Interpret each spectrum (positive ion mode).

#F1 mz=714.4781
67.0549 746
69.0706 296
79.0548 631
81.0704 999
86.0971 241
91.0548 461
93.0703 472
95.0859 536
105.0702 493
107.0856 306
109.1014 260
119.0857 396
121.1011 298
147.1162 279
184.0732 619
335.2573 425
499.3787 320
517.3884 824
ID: By mass alone: 121.1011 C9H13+, 119.0857 C9H11+, 109.1014 C8H13+, 107.0856 C8H11+, 105.0702 C8H9+, 95.0859 C7H11+, 93.0703 C7H9+, 91.0548 C7H7+, 86.0971 C5H12N+, 81.0704 C6H9+, 79.0548 C6H7+. Often a marker: 91.0548 (benzyl or tropylium); isomers are possible. No confident formula. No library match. Collision energy 27.5.

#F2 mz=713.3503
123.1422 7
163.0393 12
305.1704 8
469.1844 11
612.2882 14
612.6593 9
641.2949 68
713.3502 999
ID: Ion formula probably C37H54NaO12+. Confidence 0.51. Collision energy 27.5.
Fragment ions: m/z 713.3502 precursor | m/z 469.1844 C24H30NaO8+ | m/z 163.0393 C9H7O3+

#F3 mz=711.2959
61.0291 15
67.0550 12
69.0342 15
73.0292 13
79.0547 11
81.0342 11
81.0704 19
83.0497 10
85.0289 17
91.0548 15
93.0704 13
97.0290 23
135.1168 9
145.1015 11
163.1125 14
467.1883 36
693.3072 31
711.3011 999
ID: By mass alone: 163.1125 C11H15O+, 145.1015 C11H13+, 135.1168 C10H15+, 97.0290 C5H5O2+, 93.0704 C7H9+, 91.0548 C7H7+, 85.0289 C4H5O2+, 83.0497 C5H7O+, 81.0704 C6H9+, 79.0547 C6H7+. Often a marker: 91.0548 (benzyl or tropylium); isomers are possible. No confident formula. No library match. Collision energy 27.5.

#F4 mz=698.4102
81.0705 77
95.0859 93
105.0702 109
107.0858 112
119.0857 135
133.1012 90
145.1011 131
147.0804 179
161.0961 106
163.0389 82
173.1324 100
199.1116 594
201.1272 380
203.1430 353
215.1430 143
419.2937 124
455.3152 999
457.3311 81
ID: Tentatively CC1CCC2(C(=O)OC3OC(CO)C(O)C(O)C3O)CCC3(C)C(=CCC4C5(C)CC(O)C(O)C(C)(OC=O)C5CCC43C)C2C1(C)O or a related isomer (C36H56O12, [M+NH4]+). Confidence 0.51. Collision energy 27.5.
Chance of each structure for C36H56O12 [M+NH4]+: Suavissimoside R1, CC1CCC2(C(=O)OC3OC(CO)C(O)C(O)C3O)CCC3(C)C(=CCC4C5(C)CC(O)C(O)C(C)(C(=O)O)C5CCC43C)C2C1(C)O: 15% | CC1CCC2(C(=O)OC3OC(CO)C(O)C(O)C3O)CCC3(C)C(=CCC4C5(C)CC(O)C(O)C(C)(OC=O)C5CCC43C)C2C1(C)O: 9% | CC1(C)CCC2(C(=O)OC3OC(CO)C(O)C(O)C3O)CCC3(C)C(=CCC4C5(C)CC(O)C(O)C(C)(OC=O)C5CCC43C)C2C1O: 9% | Tenuifolin, CC1(C)CCC2(C(=O)O)CCC3(CO)C(=CCC4C5(C)CC(O)C(OC6OC(CO)C(O)C(O)C6O)C(C)(C(=O)O)C5CCC43C)C2C1: 7% | CC1(C)CCC2(C(=O)OC3OC(CO)C(O)C(O)C3O)CCC3(C)C(=CCC4C5(C)CC(O)C(O)C(C)(C(=O)O)C5CCC43C)C2C1O: 4% | not listed: 56%
Fragment ions: m/z 457.3311 C29H45O4+ | m/z 455.3152 C29H43O4+ | m/z 215.1430 C15H19O+ | m/z 203.1430 C14H19O+ | m/z 201.1272 C14H17O+ | m/z 199.1116 C14H15O+ | m/z 173.1324 C13H17+ | m/z 163.0389 C9H7O3+ | m/z 161.0961 C11H13O+ | m/z 147.0804 C10H11O+ | m/z 145.1011 C11H13+ | m/z 133.1012 C10H13+ | m/z 119.0857 C9H11+ | m/z 107.0858 C8H11+ | m/z 105.0702 C8H9+ | m/z 95.0859 C7H11+ | m/z 81.0705 C6H9+

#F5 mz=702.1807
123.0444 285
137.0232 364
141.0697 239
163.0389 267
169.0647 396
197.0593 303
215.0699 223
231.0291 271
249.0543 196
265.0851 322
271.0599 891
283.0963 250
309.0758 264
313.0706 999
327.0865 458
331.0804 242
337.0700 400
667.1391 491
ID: By mass alone: 141.0697 C11H9+, 123.0444 C7H7O2+. No confident formula. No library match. Collision energy 27.5.

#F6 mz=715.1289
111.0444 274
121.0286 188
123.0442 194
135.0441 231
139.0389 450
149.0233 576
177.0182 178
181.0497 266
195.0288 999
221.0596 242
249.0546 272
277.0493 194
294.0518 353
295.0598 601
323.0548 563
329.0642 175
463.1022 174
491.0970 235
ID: C36H27O16+; most likely C36H26O16 as [M+H]+. No structure assigned. Confidence 0.85. Collision energy 27.5.
Fragment ions: m/z 491.0970 C26H19O10+ | m/z 463.1022 C25H19O9+ | m/z 323.0548 C18H11O6+ | m/z 295.0598 C17H11O5+ | m/z 294.0518 C17H10O5+• | m/z 277.0493 C17H9O4+ | m/z 249.0546 C16H9O3+ | m/z 221.0596 C15H9O2+ | m/z 195.0288 C9H7O5+ | m/z 181.0497 C9H9O4+ | m/z 177.0182 C9H5O4+ | m/z 149.0233 C8H5O3+ | m/z 139.0389 C7H7O3+ | m/z 135.0441 C8H7O2+ | m/z 123.0442 C7H7O2+ | m/z 121.0286 C7H5O2+ | m/z 111.0444 C6H7O2+

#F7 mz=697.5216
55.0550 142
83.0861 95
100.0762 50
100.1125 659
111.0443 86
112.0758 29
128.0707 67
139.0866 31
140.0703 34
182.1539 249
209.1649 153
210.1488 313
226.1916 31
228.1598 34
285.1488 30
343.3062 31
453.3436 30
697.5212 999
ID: [M+H]+ of C36H68N6O7; best candidate, uncertain: NCCCCCCNC(=O)CCCCC(=O)NCCCCCCNC(=O)CCCCC(=O)NCCCCCCNC(=O)CCCCC(=O)O. Confidence 0.67. Collision energy 27.5.
Chance of each structure for C36H68N6O7 [M+H]+: NCCCCCCNC(=O)CCCCC(=O)NCCCCCCNC(=O)CCCCC(=O)NCCCCCCNC(=O)CCCCC(=O)O: 67% | not listed: 33%
Fragment ions: m/z 697.5212 precursor | m/z 453.3436 C24H45N4O4+ | m/z 343.3062 C18H39N4O2+ | m/z 285.1488 C18H21O3+ | m/z 228.1598 C12H22NO3+ | m/z 226.1916 C12H24N3O+ | m/z 210.1488 C12H20NO2+ | m/z 209.1649 C12H21N2O+ | m/z 182.1539 C11H20NO+ | m/z 140.0703 C7H10NO2+ | m/z 139.0866 C7H11N2O+ | m/z 128.0707 C6H10NO2+ | m/z 112.0758 C6H10NO+ | m/z 111.0443 C6H7O2+ | m/z 100.1125 C6H14N+ | m/z 100.0762 C5H10NO+ | m/z 83.0861 C6H11+ | m/z 55.0550 C4H7+

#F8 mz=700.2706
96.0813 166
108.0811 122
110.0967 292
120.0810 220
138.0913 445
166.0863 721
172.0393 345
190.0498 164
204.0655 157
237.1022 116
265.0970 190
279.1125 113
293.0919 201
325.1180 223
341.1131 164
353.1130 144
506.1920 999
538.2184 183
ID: Ion formula probably C34H42N3O13+. Confidence 0.67. Collision energy 27.5.
Fragment ions: m/z 538.2184 C28H32N3O8+ | m/z 506.1920 C27H28N3O7+ | m/z 353.1130 C19H17N2O5+ | m/z 341.1131 C18H17N2O5+ | m/z 325.1180 C18H17N2O4+ | m/z 293.0919 C17H13N2O3+ | m/z 279.1125 C17H15N2O2+ | m/z 265.0970 C16H13N2O2+ | m/z 237.1022 C15H13N2O+ | m/z 204.0655 C11H10NO3+ | m/z 190.0498 C10H8NO3+ | m/z 172.0393 C10H6NO2+ | m/z 166.0863 C9H12NO2+ | m/z 138.0913 C8H12NO+ | m/z 120.0810 C8H10N+ | m/z 110.0967 C7H12N+ | m/z 108.0811 C7H10N+ | m/z 96.0813 C6H10N+

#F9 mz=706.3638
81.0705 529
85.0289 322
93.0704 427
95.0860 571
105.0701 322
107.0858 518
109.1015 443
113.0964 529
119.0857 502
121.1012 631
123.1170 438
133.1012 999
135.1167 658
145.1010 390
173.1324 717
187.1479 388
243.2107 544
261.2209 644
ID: Ion formula probably C33H56NO15+. Confidence 0.63. Collision energy 27.5.
Fragment ions: m/z 261.2209 C18H29O+ | m/z 243.2107 C18H27+ | m/z 187.1479 C14H19+ | m/z 173.1324 C13H17+ | m/z 145.1010 C11H13+ | m/z 135.1167 C10H15+ | m/z 133.1012 C10H13+ | m/z 123.1170 C9H15+ | m/z 121.1012 C9H13+ | m/z 119.0857 C9H11+ | m/z 113.0964 C7H13O+ | m/z 109.1015 C8H13+ | m/z 107.0858 C8H11+ | m/z 105.0701 C8H9+ | m/z 95.0860 C7H11+ | m/z 93.0704 C7H9+ | m/z 85.0289 C4H5O2+ | m/z 81.0705 C6H9+

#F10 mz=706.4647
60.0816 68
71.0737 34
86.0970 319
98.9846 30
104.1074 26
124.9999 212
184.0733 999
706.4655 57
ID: Ion formula C36H69NO10P+; adduct and structure open. Likely class: Glycerophospholipids. Confidence 0.98. Collision energy 27.5.
Fragment ions: m/z 706.4655 precursor | m/z 184.0733 C5H15NO4P+ | m/z 124.9999 C2H6O4P+ | m/z 86.0970 C5H12N+ | m/z 60.0816 C3H10N+

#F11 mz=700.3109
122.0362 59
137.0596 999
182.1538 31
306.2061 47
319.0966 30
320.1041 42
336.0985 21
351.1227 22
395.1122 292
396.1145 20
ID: Ranked ion formulas (unconfirmed): C32H50N3O12S+ (score 0.16, explains 97%). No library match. Collision energy 27.5.

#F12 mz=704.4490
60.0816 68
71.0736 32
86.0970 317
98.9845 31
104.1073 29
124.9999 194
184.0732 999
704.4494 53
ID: A weak lead: PC 28:3;O2, C36H66NO10P, [M+H]+. Confidence 0.66. Collision energy 27.5.
Fragment ions: m/z 704.4494 precursor | m/z 184.0732 C5H15NO4P+ | m/z 124.9999 C2H6O4P+ | m/z 86.0970 C5H12N+ | m/z 60.0816 C3H10N+

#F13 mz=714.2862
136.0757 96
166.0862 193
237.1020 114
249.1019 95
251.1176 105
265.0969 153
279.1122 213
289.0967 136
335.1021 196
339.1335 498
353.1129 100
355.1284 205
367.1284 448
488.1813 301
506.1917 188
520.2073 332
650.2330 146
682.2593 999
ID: C35H44N3O13+; most likely C35H43N3O13 as [M+H]+. No structure assigned. Confidence 0.81. Collision energy 27.5.
Fragment ions: m/z 682.2593 C34H40N3O12+ | m/z 520.2073 C28H30N3O7+ | m/z 506.1917 C27H28N3O7+ | m/z 488.1813 C27H26N3O6+ | m/z 367.1284 C20H19N2O5+ | m/z 355.1284 C19H19N2O5+ | m/z 353.1129 C19H17N2O5+ | m/z 339.1335 C19H19N2O4+ | m/z 335.1021 C19H15N2O4+ | m/z 289.0967 C18H13N2O2+ | m/z 279.1122 C17H15N2O2+ | m/z 265.0969 C16H13N2O2+ | m/z 251.1176 C16H15N2O+ | m/z 249.1019 C16H13N2O+ | m/z 237.1020 C15H13N2O+ | m/z 166.0862 C9H12NO2+ | m/z 136.0757 C8H10NO+

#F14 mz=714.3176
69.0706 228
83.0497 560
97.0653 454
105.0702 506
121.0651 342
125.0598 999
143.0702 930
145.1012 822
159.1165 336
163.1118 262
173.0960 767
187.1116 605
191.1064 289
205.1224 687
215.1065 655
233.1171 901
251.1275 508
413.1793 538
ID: Ion formula probably C30H52NO18+. Confidence 0.58. Collision energy 27.5.
Chance of each structure for C30H48O18 [M+NH4]+: Rehmaglutoside K, CC1(O)CC(O)C2C=COC(OC3OC(COC4CC5C(O)CC(C)(O)C5C(OC5OC(CO)C(O)C(O)C5O)O4)C(O)C(O)C3O)C21: 29% | CC1(O)CC(OC2CC3C(O)CC(C)(O)C3C(OC3OC(CO)C(O)C(O)C3O)O2)C2C=COC(OC3OC(CO)C(O)C(O)C3O)C21: 11% | not listed: 60%
Fragment ions: m/z 251.1275 C14H19O4+ | m/z 233.1171 C14H17O3+ | m/z 215.1065 C14H15O2+ | m/z 205.1224 C13H17O2+ | m/z 191.1064 C12H15O2+ | m/z 187.1116 C13H15O+ | m/z 173.0960 C12H13O+ | m/z 163.1118 C11H15O+ | m/z 159.1165 C12H15+ | m/z 145.1012 C11H13+ | m/z 143.0702 C7H11O3+ | m/z 125.0598 C7H9O2+ | m/z 121.0651 C8H9O+ | m/z 105.0702 C8H9+ | m/z 97.0653 C6H9O+ | m/z 83.0497 C5H7O+ | m/z 69.0706 C5H9+

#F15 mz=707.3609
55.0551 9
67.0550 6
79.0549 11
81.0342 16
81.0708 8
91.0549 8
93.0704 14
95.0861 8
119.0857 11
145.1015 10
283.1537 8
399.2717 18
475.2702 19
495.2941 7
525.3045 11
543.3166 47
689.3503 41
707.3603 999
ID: Ion formula probably C35H56NaO13+. Confidence 0.81. Collision energy 27.5.
Fragment ions: m/z 707.3603 precursor | m/z 689.3503 C35H54NaO12+ | m/z 543.3166 C28H47O10+ | m/z 525.3045 C26H46NaO9+ | m/z 495.2941 C25H44NaO8+ | m/z 475.2702 C27H39O7+ | m/z 399.2717 C20H40NaO6+ | m/z 283.1537 C15H23O5+ | m/z 145.1015 C11H13+ | m/z 119.0857 C9H11+ | m/z 95.0861 C7H11+ | m/z 93.0704 C7H9+ | m/z 91.0549 C7H7+ | m/z 81.0708 C6H9+ | m/z 81.0342 C5H5O+ | m/z 79.0549 C6H7+ | m/z 67.0550 C5H7+ | m/z 55.0551 C4H7+

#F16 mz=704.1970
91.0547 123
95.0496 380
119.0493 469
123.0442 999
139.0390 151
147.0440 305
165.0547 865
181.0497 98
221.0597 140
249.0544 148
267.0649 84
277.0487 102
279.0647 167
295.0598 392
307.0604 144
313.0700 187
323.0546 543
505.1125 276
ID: Tentatively O=C(C=Cc1ccc(O)c2c1C(C(=O)OC(Cc1ccc(O)cc1)C(=O)O)C(c1ccc(O)c(O)c1)O2)OC(Cc1ccc(O)cc1)C(=O)O or a related isomer (C36H30O14, [M+NH4]+). Likely class: 2-arylbenzofuran flavonoids. Confidence 0.52. Collision energy 27.5.
Chance of each structure for C36H30O14 [M+NH4]+: O=C(C=Cc1ccc(O)c2c1C(C(=O)OC(Cc1ccc(O)cc1)C(=O)O)C(c1ccc(O)c(O)c1)O2)OC(Cc1ccc(O)cc1)C(=O)O: 43% | not listed: 57%
Fragment ions: m/z 505.1125 C27H21O10+ | m/z 323.0546 C18H11O6+ | m/z 307.0604 C18H11O5+ | m/z 295.0598 C17H11O5+ | m/z 279.0647 C17H11O4+ | m/z 267.0649 C16H11O4+ | m/z 249.0544 C16H9O3+ | m/z 221.0597 C15H9O2+ | m/z 181.0497 C9H9O4+ | m/z 165.0547 C9H9O3+ | m/z 147.0440 C9H7O2+ | m/z 139.0390 C7H7O3+ | m/z 123.0442 C7H7O2+ | m/z 119.0493 C8H7O+ | m/z 95.0496 C6H7O+ | m/z 91.0547 C7H7+

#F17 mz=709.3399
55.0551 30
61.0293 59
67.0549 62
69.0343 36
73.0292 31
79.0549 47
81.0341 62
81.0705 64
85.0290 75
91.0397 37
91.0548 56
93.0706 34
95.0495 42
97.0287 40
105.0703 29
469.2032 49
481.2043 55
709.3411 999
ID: By mass alone: 105.0703 C8H9+, 97.0287 C5H5O2+, 95.0495 C6H7O+, 91.0548 C7H7+, 85.0290 C4H5O2+, 81.0705 C6H9+, 81.0341 C5H5O+. Often a marker: 91.0548 (benzyl or tropylium); isomers are possible. No confident formula. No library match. Collision energy 27.5.

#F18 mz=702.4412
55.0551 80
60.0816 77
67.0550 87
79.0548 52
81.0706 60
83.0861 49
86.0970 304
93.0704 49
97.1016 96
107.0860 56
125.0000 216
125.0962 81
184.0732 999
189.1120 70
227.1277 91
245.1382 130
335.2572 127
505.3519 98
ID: By mass alone: 125.0962 C8H13O+, 107.0860 C8H11+, 97.1016 C7H13+, 86.0970 C5H12N+, 79.0548 C6H7+. No confident formula. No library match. Collision energy 27.5.

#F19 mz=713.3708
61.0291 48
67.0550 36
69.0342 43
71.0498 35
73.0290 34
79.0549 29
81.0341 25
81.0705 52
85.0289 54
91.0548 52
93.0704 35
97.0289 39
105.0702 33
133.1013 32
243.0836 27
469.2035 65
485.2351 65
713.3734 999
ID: C34H58NaO14+; most likely C34H58O14 as [M+Na]+. No structure assigned. Confidence 0.74. Collision energy 27.5.
Fragment ions: m/z 713.3734 precursor | m/z 485.2351 C22H38NaO10+ | m/z 469.2035 C21H34NaO10+ | m/z 243.0836 C9H16NaO6+ | m/z 133.1013 C10H13+ | m/z 105.0702 C8H9+ | m/z 97.0289 C5H5O2+ | m/z 93.0704 C7H9+ | m/z 91.0548 C7H7+ | m/z 85.0289 C4H5O2+ | m/z 81.0705 C6H9+ | m/z 81.0341 C5H5O+ | m/z 79.0549 C6H7+ | m/z 73.0290 C3H5O2+ | m/z 71.0498 C4H7O+ | m/z 69.0342 C4H5O+ | m/z 67.0550 C5H7+ | m/z 61.0291 C2H5O2+

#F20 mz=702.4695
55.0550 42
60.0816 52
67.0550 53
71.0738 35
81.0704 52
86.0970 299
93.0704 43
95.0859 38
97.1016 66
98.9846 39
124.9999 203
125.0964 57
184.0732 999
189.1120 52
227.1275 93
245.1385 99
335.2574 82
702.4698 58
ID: Ion formula probably C37H69NO9P+. Collision energy 27.5.
Fragment ions: m/z 702.4698 precursor | m/z 335.2574 C21H35O3+ | m/z 245.1385 C12H21O5+ | m/z 227.1275 C12H19O4+ | m/z 189.1120 C9H17O4+ | m/z 184.0732 C5H15NO4P+ | m/z 125.0964 C8H13O+ | m/z 124.9999 C2H6O4P+ | m/z 97.1016 C7H13+ | m/z 93.0704 C7H9+ | m/z 86.0970 C5H12N+ | m/z 81.0704 C6H9+ | m/z 67.0550 C5H7+ | m/z 60.0816 C3H10N+ | m/z 55.0550 C4H7+

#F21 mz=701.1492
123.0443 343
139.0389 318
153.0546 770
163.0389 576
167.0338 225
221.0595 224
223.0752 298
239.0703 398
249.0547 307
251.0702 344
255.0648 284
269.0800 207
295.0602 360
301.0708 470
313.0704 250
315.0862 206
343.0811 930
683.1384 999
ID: C36H29O15+; most likely C36H28O15 as [M+H]+. No structure assigned. Confidence 0.78. Collision energy 27.5.
Fragment ions: m/z 683.1384 C36H27O14+ | m/z 343.0811 C18H15O7+ | m/z 315.0862 C17H15O6+ | m/z 313.0704 C17H13O6+ | m/z 301.0708 C16H13O6+ | m/z 295.0602 C17H11O5+ | m/z 255.0648 C15H11O4+ | m/z 251.0702 C16H11O3+ | m/z 249.0547 C16H9O3+ | m/z 239.0703 C15H11O3+ | m/z 223.0752 C15H11O2+ | m/z 221.0595 C15H9O2+ | m/z 167.0338 C8H7O4+ | m/z 163.0389 C9H7O3+ | m/z 153.0546 C8H9O3+ | m/z 139.0389 C7H7O3+ | m/z 123.0443 C7H7O2+

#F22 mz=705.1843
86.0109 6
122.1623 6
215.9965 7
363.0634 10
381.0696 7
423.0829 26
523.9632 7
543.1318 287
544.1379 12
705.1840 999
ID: Ion formula probably C27H38NaO20+. Confidence 0.67. Collision energy 27.5.
Fragment ions: m/z 705.1840 precursor | m/z 543.1318 C21H28NaO15+

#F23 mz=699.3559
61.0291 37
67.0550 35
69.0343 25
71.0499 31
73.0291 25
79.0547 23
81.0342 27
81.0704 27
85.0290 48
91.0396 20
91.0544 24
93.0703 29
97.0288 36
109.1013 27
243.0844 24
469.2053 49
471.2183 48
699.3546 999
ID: Ion formula probably C33H56NaO14+. Confidence 0.63. Collision energy 27.5.
Fragment ions: m/z 699.3546 precursor | m/z 469.2053 C21H34NaO10+ | m/z 243.0844 C9H16NaO6+ | m/z 109.1013 C8H13+ | m/z 97.0288 C5H5O2+ | m/z 93.0703 C7H9+ | m/z 91.0544 C7H7+ | m/z 91.0396 C3H7O3+ | m/z 85.0290 C4H5O2+ | m/z 81.0704 C6H9+ | m/z 81.0342 C5H5O+ | m/z 79.0547 C6H7+ | m/z 73.0291 C3H5O2+ | m/z 71.0499 C4H7O+ | m/z 69.0343 C4H5O+ | m/z 67.0550 C5H7+ | m/z 61.0291 C2H5O2+

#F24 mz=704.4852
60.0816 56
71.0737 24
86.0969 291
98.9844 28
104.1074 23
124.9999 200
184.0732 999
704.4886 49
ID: Ranked ion formulas (unconfirmed): C37H71NO9P+ (score 0.74, explains 85%). The first would be C37H70NO9P as [M+H]+. Under C37H71NO9P+: fragment formulas: 184.0732 C5H15NO4P+, 124.9999 C2H6O4P+, 86.0969 C5H12N+, 60.0816 C3H10N+. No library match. Collision energy 27.5.

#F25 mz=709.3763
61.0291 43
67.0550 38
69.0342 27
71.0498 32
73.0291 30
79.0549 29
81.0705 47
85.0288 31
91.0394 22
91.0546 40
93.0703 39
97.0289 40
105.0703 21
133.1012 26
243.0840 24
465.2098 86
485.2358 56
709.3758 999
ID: Ion formula probably C35H58NaO13+. Confidence 0.57. Collision energy 27.5.
Fragment ions: m/z 709.3758 precursor | m/z 485.2358 C22H38NaO10+ | m/z 465.2098 C22H34NaO9+ | m/z 243.0840 C9H16NaO6+ | m/z 133.1012 C10H13+ | m/z 105.0703 C8H9+ | m/z 97.0289 C5H5O2+ | m/z 93.0703 C7H9+ | m/z 91.0546 C7H7+ | m/z 91.0394 C3H7O3+ | m/z 85.0288 C4H5O2+ | m/z 81.0705 C6H9+ | m/z 79.0549 C6H7+ | m/z 73.0291 C3H5O2+ | m/z 71.0498 C4H7O+ | m/z 69.0342 C4H5O+ | m/z 67.0550 C5H7+ | m/z 61.0291 C2H5O2+
